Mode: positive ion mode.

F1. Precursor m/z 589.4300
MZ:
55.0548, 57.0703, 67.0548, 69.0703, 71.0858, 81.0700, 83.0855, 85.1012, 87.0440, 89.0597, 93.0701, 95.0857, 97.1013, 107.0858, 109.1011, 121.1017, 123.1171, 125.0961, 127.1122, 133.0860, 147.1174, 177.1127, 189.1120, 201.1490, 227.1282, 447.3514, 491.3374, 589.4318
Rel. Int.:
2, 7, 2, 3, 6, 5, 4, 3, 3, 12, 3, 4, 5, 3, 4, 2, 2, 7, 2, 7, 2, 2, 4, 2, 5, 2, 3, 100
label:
C4H7+, C4H9+, C5H7+, C5H9+, C5H11+, C6H9+, C6H11+, C6H13+, C4H7O2+, C4H9O2+, C7H9+, C7H11+, C7H13+, C8H11+, C8H13+, -, C9H15+, -, C8H15O+, C6H13O3+, C11H15+, C8H17O4+, C9H17O4+, C11H21O3+, C12H19O4+, -, -, precursor
-> Likely formula C30H62O9 ([M+Na]+, ion C30H62NaO9+). This ion alone may not settle the call. (p = 0.73). RT = 286 s

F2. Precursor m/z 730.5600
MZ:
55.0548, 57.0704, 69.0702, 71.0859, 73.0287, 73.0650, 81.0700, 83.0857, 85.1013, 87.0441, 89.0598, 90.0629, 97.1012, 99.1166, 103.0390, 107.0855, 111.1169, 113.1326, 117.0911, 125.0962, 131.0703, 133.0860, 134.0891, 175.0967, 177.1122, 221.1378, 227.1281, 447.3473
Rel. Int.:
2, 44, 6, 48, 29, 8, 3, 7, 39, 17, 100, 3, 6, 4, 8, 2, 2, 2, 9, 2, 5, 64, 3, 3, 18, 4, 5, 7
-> By mass alone: 103.0390 C4H7O3+, 97.1012 C7H13+, 89.0598 C4H9O2+, 87.0441 C4H7O2+, 85.1013 C6H13+, 83.0857 C6H11+, 73.0287 C3H5O2+, 71.0859 C5H11+, 69.0702 C5H9+, 57.0704 C4H9+. RT = 290 s

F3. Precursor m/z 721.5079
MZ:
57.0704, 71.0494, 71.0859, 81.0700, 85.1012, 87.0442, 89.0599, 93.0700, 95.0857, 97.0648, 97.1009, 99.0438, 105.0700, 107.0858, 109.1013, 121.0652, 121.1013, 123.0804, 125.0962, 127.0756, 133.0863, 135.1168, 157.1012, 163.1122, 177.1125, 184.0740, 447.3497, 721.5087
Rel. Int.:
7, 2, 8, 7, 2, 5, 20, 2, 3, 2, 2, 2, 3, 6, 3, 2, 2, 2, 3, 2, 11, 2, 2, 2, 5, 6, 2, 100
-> By mass alone: 163.1122 C11H15O+, 157.1012 C12H13+, 135.1168 C10H15+, 133.0863 C6H13O3+, 109.1013 C8H13+, 107.0858 C8H11+, 105.0700 C8H9+, 97.1009 C7H13+, 95.0857 C7H11+, 93.0700 C7H9+, 89.0599 C4H9O2+, 87.0442 C4H7O2+, 85.1012 C6H13+, 81.0700 C6H9+, 71.0859 C5H11+, 57.0704 C4H9+. Ranked ion formulas (unconfirmed): C38H73O12+ (96% of fragment height). RT = 289 s

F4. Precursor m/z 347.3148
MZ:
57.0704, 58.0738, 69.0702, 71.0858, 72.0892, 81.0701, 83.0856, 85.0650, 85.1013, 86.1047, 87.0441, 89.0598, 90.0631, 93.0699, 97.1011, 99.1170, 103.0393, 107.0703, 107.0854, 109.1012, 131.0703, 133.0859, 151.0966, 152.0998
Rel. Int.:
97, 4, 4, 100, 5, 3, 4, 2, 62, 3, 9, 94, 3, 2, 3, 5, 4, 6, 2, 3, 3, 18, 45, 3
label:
C4H9+, -, C5H9+, C5H11+, -, -, -, -, C6H13+, -, C4H7O2+, -, -, -, -, C7H15+, -, C4H11O3+, -, -, -, -, C6H15O4+ loss of C14H28, -
-> [M+H]+ of C20H42O4; a weak lead is 2-[2-(2-tetradecoxyethoxy)ethoxy]ethanol, CCCCCCCCCCCCCCOCCOCCOCCO or something close to it. Class: Organooxygen compounds. (p = 0.70). RT = 287 s.
Candidates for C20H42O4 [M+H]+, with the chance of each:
2-[2-(2-tetradecoxyethoxy)ethoxy]ethanol, CCCCCCCCCCCCCCOCCOCCOCCO 0.70
none of these 0.30

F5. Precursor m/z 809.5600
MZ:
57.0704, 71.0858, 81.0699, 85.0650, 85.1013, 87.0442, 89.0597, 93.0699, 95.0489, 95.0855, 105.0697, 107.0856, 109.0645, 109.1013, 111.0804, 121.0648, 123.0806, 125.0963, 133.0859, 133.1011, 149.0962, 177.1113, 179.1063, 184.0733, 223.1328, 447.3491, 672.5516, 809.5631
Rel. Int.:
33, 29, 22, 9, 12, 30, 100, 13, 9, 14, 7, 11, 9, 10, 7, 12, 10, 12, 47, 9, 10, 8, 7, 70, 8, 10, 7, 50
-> By mass alone: 133.1011 C10H13+, 109.1013 C8H13+, 107.0856 C8H11+, 105.0697 C8H9+, 95.0855 C7H11+, 93.0699 C7H9+, 89.0597 C4H9O2+, 87.0442 C4H7O2+, 85.1013 C6H13+, 81.0699 C6H9+, 71.0858 C5H11+, 57.0704 C4H9+. RT = 290 s

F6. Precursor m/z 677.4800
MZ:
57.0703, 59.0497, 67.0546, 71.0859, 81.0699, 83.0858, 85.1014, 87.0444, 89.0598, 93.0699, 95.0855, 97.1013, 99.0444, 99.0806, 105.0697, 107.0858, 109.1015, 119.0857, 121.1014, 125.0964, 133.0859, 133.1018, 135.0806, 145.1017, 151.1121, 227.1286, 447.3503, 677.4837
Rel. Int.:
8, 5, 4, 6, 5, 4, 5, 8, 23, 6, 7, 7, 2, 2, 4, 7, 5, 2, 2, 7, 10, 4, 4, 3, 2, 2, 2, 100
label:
C4H9+, C3H7O+, C5H7+, C5H11+, C6H9+, C6H11+, C6H13+, C4H7O2+, C4H9O2+, C7H9+, C7H11+, C7H13+, C5H7O2+, C6H11O+, C8H9+, C8H11+, C8H13+, C9H11+, -, -, C6H13O3+, C10H13+, -, C11H13+, C10H15O+, C12H19O4+, -, precursor
-> Likely formula C34H70O11 ([M+Na]+, ion C34H70NaO11+). This ion alone may not settle the call. (p = 0.73). RT = 288 s

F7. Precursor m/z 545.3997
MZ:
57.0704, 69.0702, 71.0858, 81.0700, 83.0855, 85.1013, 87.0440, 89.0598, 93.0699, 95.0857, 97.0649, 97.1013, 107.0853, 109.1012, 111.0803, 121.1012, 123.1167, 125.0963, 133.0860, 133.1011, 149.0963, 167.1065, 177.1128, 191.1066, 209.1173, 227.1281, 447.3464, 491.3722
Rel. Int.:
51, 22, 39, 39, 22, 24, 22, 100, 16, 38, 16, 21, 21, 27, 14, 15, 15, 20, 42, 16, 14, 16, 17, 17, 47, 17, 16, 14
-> By mass alone: 133.1011 C10H13+, 123.1167 C9H15+, 109.1012 C8H13+, 107.0853 C8H11+, 97.1013 C7H13+, 95.0857 C7H11+, 93.0699 C7H9+, 89.0598 C4H9O2+, 87.0440 C4H7O2+, 85.1013 C6H13+, 83.0855 C6H11+, 81.0700 C6H9+, 71.0858 C5H11+, 69.0702 C5H9+, 57.0704 C4H9+. RT = 287 s

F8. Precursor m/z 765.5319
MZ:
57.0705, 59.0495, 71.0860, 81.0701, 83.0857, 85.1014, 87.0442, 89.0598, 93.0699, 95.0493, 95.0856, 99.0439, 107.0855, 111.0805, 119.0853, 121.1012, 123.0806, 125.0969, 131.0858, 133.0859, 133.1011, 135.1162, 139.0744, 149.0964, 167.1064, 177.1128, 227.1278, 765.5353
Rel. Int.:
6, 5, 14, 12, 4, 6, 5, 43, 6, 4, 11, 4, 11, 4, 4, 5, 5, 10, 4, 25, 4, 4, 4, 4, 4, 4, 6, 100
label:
C4H9+, C3H7O+, C5H11+, C6H9+, C6H11+, C6H13+, C4H7O2+, C4H9O2+, C7H9+, C6H7O+, C7H11+, C5H7O2+, C8H11+, C7H11O+, C9H11+, -, -, -, C10H11+, C6H13O3+, C10H13+, C10H15+, C8H11O2+, C10H13O+, C10H15O2+, C8H17O4+, C12H19O4+, precursor
-> Likely formula C38H78O13 ([M+Na]+, ion C38H78NaO13+). This ion alone may not settle the call. (p = 0.70). RT = 289 s

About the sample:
Sample origin: Homo sapiens
Instrument: Q Exactive
Sample: material: oral cavity swab; method: C18 reverse phase, positive ESI, Q Exactive; time: day 5; extract: ethanol-water (9:1)
Repository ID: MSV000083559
